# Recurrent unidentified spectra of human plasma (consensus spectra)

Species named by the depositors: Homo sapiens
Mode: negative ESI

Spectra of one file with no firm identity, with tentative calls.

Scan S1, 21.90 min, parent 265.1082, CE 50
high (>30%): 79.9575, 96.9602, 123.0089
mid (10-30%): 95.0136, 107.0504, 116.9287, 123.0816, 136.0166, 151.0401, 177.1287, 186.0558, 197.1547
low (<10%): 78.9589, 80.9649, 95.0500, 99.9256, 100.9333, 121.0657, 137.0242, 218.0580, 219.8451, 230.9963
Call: Likely formula C14H18O5 ([M-H]-, ion C14H17O5-). Much of the strong signal is not assigned to this ion.

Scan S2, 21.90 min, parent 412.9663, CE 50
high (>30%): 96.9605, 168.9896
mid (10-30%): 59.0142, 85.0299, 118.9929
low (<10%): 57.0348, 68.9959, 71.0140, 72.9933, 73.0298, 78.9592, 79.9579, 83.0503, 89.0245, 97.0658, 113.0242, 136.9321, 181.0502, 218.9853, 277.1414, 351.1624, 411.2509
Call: Fragments with one fitting formula: 113.0242 C5H5O3-, 85.0299 C4H5O2-, 73.0298 C3H5O2-, 72.9933 C2HO3-, 71.0140 C3H3O2-, 59.0142 C2H3O2-, 57.0348 C3H5O-. No confident formula. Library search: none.

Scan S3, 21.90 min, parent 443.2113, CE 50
high (>30%): 96.9604 [HO4S-], 443.2104 [precursor]
mid (10-30%): 74.0251
low (<10%): 59.0140, 75.0089, 79.9577, 85.0299 [C4H5O2-], 113.0244, 385.1688
Call: Tentative composition C22H35O7S-. Estimated probability 0.57.

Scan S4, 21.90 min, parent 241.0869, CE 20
high (>30%): 59.0136 [C2H3O2- acetate or sugar cross-ring ion], 167.0864 [C13H11- loss of C2H2O3], 241.0868 [precursor]
low (<10%): 168.0898, 197.1545
Call: [M-H]- of C15H14O3, probably 2-benzhydryloxyacetic acid, O=C(O)COC(c1ccccc1)c1ccccc1. Class: Benzene and substituted derivatives. Estimated probability 0.77.
Ranked candidates for C15H14O3 [M-H]-: 2-benzhydryloxyacetic acid, O=C(O)COC(c1ccccc1)c1ccccc1 0.77; not listed 0.23

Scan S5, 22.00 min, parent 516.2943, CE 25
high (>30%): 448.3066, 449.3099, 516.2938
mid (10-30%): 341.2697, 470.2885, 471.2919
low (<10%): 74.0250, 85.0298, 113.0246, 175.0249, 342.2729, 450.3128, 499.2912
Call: Precursor loses CH2O2 to 470.2885. Fragments with one fitting formula: 113.0246 C5H5O3-. No confident formula. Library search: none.

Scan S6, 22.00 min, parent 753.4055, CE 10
high (>30%): 753.4041 [precursor]
mid (10-30%): 376.2249 [C22H32O5-•]
low (<10%): 112.9847, 116.9278, 377.2283
Call: Tentative composition C39H61O14-. A better scan would help confirm this. Estimated probability 0.69.

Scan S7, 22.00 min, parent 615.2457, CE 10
high (>30%): 301.1195 [C16H17N2O4-], 381.1455 [C21H21N2O5-], 615.2449 [precursor]
mid (10-30%): 253.1350 [C16H17N2O-], 255.1140 [C15H15N2O2-], 337.1555 [C20H21N2O3-], 382.1490
low (<10%): 302.1230, 315.1355, 535.2341, 571.2552 [C32H35N4O6- loss of CO2]
Call: Likely formula C33H36N4O8 ([M-H]-, ion C33H35N4O8-). Estimated probability 0.87.

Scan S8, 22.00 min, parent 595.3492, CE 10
high (>30%): 595.3478 [precursor]
low (<10%): 112.9848, 259.1804 [C16H23N2O-]
Call: [M-H]- of C33H48N4O6; best candidate, uncertain: Stercobilinogen, CCC1C(=O)NC(Cc2[nH]c(Cc3[nH]c(CC4NC(=O)C(C)C4CC)c(C)c3CCC(=O)O)c(CCC(=O)O)c2C)C1C. Class: Tetrapyrroles and derivatives. A better scan would help confirm this. Estimated probability 0.68.
Ranked candidates for C33H48N4O6 [M-H]-: Stercobilinogen, CCC1C(=O)NC(Cc2[nH]c(Cc3[nH]c(CC4NC(=O)C(C)C4CC)c(C)c3CCC(=O)O)c(CCC(=O)O)c2C)C1C 0.68; not listed 0.32

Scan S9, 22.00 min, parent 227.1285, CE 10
high (>30%): 227.1282 [precursor]
low (<10%): 137.8988, 158.9777, 169.0652, 183.1387 [C11H19O2- loss of CO2], 184.1417, 209.1176 [C12H17O3- loss of H2O]
Call: Likely formula C12H20O4 ([M-H]-, ion C12H19O4-). Estimated probability 0.99.

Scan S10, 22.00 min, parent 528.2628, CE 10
high (>30%): 528.2625 [precursor]
low (<10%): 241.0862 [C15H13O3-], 255.1124, 300.1107 [C10H22NO7S-], 301.1175, 448.3063 [C26H42NO5- loss of SO3], 485.2194 [C24H37O8S- loss of C2H5N]
Call: Likely formula C26H43NO8S ([M-H]-, ion C26H42NO8S-). A better scan would help confirm this. Estimated probability 0.74.

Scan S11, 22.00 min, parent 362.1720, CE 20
high (>30%): 276.1602 [C16H22NO3- loss of C2H2N2O2], 362.1717 [precursor]
mid (10-30%): 277.1636
low (<10%): 251.1287
Call: Tentative composition C18H24N3O5-. Estimated probability 0.58.
Ranked candidates for C18H25N3O5 [M-H]-: Libenzapril, NCCCCC(NC1CCc2ccccc2N(CC(=O)O)C1=O)C(=O)O 0.29; not listed 0.71

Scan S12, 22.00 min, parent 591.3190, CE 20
high (>30%): 257.1658 [C16H21N2O-], 289.1556 [C16H21N2O3-], 466.2342 [C26H32N3O5-], 591.3176 [precursor]
mid (10-30%): 168.0433, 258.1692, 467.2375
low (<10%): 124.0766, 255.1500 [C16H19N2O-], 256.1537, 287.1400, 288.1432, 290.1590, 422.2440 [C25H32N3O3-], 422.2904, 454.2344
Call: Likely formula C33H44N4O6 ([M-H]-, ion C33H43N4O6-). A better scan would help confirm this. Estimated probability 0.88.
Ranked candidates for C33H44N4O6 [M-H]-: Urobilinogen, CCC1=C(C)C(Cc2[nH]c(Cc3[nH]c(CC4NC(=O)C(C)=C4CC)c(C)c3CCC(=O)O)c(CCC(=O)O)c2C)NC1=O 0.37; not listed 0.63

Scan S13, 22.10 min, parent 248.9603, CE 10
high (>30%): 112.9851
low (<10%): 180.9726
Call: Probably not a sample metabolite as such: salt cluster ion, C4O4F6Na-. Estimated probability 0.97.

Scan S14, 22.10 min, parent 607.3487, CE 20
high (>30%): 607.3478 [precursor]
low (<10%): 112.9850, 113.0236 [C5H5O3-], 175.0241 [C6H7O6-], 193.0348 [C6H9O7-], 539.0992, 539.2818, 546.3169 [C31H46O8-•], 547.3216
Call: Tentative composition C33H51O10-. Estimated probability 0.80.

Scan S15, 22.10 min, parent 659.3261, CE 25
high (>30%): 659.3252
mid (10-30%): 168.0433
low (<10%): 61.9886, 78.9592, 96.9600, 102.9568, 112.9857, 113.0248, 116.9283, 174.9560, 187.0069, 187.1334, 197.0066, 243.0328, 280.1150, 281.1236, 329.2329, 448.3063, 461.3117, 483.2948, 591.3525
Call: Precursor loses C6H8O6 to 483.2948. Fragments with one fitting formula: 113.0248 C5H5O3-. Possible markers: 113.0248 (hexuronic acid or hexose fragment). No confident formula. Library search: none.

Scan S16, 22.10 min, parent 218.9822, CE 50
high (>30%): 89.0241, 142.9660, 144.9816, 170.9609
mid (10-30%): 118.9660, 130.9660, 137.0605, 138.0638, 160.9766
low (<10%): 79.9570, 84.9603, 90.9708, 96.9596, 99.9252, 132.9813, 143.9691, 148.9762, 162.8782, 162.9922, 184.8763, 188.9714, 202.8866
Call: Reads as inorganic or metal-containing ion. Estimated probability 0.80.

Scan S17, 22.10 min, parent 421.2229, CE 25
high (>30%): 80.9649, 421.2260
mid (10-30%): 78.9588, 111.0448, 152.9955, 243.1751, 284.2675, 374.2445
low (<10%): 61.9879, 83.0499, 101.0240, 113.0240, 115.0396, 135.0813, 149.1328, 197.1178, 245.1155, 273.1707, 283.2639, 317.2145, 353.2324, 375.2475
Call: Fragments with one fitting formula: 135.0813 C9H11O-, 111.0448 C6H7O2-, 83.0499 C5H7O-. No confident formula. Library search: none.

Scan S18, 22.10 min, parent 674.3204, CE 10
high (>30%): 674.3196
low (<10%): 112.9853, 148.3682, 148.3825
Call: Tentative composition C32H52NO12S-. A better scan would help confirm this.

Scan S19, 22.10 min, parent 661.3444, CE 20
high (>30%): 485.3115 [C26H45O8-], 661.3437 [precursor]
mid (10-30%): 281.1241 [C11H21O8-]
low (<10%): 61.9882, 112.9856, 113.0245 [C5H5O3-], 116.9280, 122.9849, 126.9042, 168.0428, 171.1018, 174.9556, 175.0247 [C6H7O6-], 213.0220, 242.9433, 282.1225, 320.8857, 388.8907, 486.3142, 617.3301
Call: Tentative composition C32H53O14-. Estimated probability 0.76.
Ranked candidates for C32H54O14 [M-H]-: 18-O-1-b-xylopyranosyl-(1-6)-b-glucopyranoside, C=C1C(=O)OC(CCCCCCCCCCCCCC(C)OC2OC(COC3OCC(O)C(O)C3O)C(O)C(O)C2O)C1C(=O)O 0.17; C=C1C(=O)OC(CCCCCCCCCCCCCC(C)OC2OC(COC3OC(CO)C(O)C3O)C(O)C(O)C2O)C1C(=O)O 0.14; C=C1C(=O)OC(CCCCCCCCCCCCCC(C)OC2OC(COC3OCC(O)(CO)C3O)C(O)C(O)C2O)C1C(=O)O 0.07; not listed 0.62

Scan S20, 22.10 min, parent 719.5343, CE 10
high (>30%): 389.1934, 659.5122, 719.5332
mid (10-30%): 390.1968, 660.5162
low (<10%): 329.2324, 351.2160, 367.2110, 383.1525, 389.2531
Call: Ion formula C38H76N2O8P-; adduct and structure open.

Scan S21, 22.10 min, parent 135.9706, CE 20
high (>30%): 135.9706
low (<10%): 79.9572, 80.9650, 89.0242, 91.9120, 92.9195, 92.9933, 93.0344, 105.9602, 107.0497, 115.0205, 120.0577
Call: Precursor loses CH2O to 105.9602. No confident formula. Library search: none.

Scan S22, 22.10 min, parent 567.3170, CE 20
high (>30%): 567.3165 [precursor]
low (<10%): 113.0246 [C5H5O3-], 175.0249 [C6H7O6-], 281.2480 [C18H33O2-], 303.2328 [C20H31O2-], 500.2773 [C29H40O7-•], 506.3245 [C29H46O7-•], 507.3271, 508.3411
Call: Tentative composition C30H47O10-. Estimated probability 0.83.
Ranked candidates for C30H48O10 [M-H]-: hyodeoxycholate 6-O-(beta-glucuronate), CC(CCC(=O)O)C1CCC2C3CC(OC4OC(C(=O)O)C(O)C(O)C4O)C4CC(O)CCC4(C)C3CCC12C 0.22; CC(CCC(=O)O)C1CCC2C3C(O)CC4CC(OC5OC(C(=O)O)C(O)C(O)C5O)CCC4(C)C3CCC12C 0.07; deoxycholic acid 3-glucuronide, CC(CCC(=O)O)C1CCC2C3CCC4CC(OC5OC(C(=O)O)C(O)C(O)C5O)CCC4(C)C3CC(O)C12C 0.04; not listed 0.67
